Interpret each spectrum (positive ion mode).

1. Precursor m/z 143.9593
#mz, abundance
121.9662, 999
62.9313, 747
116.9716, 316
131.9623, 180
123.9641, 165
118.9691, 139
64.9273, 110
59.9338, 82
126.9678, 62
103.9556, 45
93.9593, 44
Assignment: Likely inorganic or metal-containing ion. tR 11.2 min.

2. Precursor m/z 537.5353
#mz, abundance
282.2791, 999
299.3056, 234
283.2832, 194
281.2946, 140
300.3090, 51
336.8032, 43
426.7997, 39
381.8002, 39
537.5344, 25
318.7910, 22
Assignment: [M+H]+ of C34H68N2O2; a weak lead is N-[2-(hexadecanoylamino)ethyl]hexadecanamide, CCCCCCCCCCCCCCCC(=O)NCCNC(=O)CCCCCCCCCCCCCCC or something close to it. A better scan would help confirm this. tR 11.3 min.
Peak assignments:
- 537.5344 C34H69N2O2+ precursor
- 299.3056 C18H39N2O+
- 282.2791 C18H36NO+
- 281.2946 C18H37N2+
Structure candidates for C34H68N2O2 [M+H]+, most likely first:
- N-[2-(hexadecanoylamino)ethyl]hexadecanamide, CCCCCCCCCCCCCCCC(=O)NCCNC(=O)CCCCCCCCCCCCCCC (0.53)
- not listed (0.47)

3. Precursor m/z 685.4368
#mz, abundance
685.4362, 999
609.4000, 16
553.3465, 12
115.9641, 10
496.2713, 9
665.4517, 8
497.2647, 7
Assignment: Likely Tris(2,4-di-tert-butylphenyl)phosphate, CC(C)(C)c1ccc(OP(=O)(Oc2ccc(C(C)(C)C)cc2C(C)(C)C)Oc2ccc(C(C)(C)C)cc2C(C)(C)C)c(C(C)(C)C)c1 (C42H63O4P, [M+Na]+). Another ion of the same compound would help confirm this. tR 11.4 min.
Peak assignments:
- 685.4362 C42H63NaO4P+ precursor
- 609.4000 C36H59NaO4P+ (loss of C6H4)

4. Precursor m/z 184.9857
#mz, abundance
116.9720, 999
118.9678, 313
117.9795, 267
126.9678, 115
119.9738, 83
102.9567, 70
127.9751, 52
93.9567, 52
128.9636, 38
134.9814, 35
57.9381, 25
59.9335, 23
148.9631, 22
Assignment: Likely inorganic or metal-containing ion. tR 11.4 min.

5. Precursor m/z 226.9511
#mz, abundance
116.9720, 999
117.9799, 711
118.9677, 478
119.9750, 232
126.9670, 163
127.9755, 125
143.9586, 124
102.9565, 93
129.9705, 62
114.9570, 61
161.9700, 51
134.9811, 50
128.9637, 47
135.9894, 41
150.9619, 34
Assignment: Likely inorganic or metal-containing ion. tR 12.1 min.

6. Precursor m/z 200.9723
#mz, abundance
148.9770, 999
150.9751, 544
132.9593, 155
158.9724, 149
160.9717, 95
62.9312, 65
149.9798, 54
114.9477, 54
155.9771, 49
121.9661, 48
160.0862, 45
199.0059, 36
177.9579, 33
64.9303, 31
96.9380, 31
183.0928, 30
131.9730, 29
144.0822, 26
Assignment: Likely inorganic or metal-containing ion. tR 12.2 min.

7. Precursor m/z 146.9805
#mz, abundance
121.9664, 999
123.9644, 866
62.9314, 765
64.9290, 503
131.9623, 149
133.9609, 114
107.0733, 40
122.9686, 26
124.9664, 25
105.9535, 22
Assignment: Likely inorganic or metal-containing ion. tR 12.2 min.

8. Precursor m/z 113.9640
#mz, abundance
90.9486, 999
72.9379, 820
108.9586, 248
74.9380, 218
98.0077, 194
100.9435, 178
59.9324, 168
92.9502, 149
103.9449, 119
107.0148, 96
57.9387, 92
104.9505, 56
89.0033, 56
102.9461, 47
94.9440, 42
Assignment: Likely inorganic or metal-containing ion. tR 12.2 min.

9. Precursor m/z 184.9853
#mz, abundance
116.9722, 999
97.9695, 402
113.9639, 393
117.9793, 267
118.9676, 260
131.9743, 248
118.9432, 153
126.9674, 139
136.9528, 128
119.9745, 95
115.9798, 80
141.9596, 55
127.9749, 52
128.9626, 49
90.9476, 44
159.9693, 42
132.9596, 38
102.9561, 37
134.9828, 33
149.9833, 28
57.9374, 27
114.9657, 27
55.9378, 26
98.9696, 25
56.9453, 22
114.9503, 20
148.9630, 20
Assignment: Likely inorganic or metal-containing ion. tR 12.2 min.

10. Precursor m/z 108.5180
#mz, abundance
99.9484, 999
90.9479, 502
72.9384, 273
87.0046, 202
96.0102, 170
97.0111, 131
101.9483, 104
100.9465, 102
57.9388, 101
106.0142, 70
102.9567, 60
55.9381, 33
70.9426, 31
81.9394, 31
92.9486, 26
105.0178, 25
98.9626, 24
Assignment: Likely inorganic or metal-containing ion. tR 12.2 min.

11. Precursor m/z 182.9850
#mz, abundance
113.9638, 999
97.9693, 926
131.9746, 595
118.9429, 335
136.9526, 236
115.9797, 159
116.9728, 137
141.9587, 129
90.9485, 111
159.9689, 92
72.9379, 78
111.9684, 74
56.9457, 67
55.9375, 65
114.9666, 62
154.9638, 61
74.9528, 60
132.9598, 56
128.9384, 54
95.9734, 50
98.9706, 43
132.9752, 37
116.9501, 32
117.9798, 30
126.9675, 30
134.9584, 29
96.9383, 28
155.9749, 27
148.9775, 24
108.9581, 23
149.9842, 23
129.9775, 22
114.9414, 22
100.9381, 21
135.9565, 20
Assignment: Likely inorganic or metal-containing ion. tR 12.4 min.

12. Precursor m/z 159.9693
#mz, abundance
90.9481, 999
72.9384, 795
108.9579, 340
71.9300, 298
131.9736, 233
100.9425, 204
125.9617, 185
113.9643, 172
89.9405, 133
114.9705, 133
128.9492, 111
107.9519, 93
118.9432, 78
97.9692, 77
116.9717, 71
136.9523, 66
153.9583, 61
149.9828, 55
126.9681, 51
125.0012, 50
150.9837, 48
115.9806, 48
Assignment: Likely inorganic or metal-containing ion. tR 12.5 min.

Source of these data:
Source: Homo sapiens
Mass spectrometer: maXis
Preparation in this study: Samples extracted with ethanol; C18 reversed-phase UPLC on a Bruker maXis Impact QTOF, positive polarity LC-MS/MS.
Material: oral cavity swab
Clinical group: healthy late preterm infant
Method: C18 RP-UPLC maXis Impact positive mode
Accession: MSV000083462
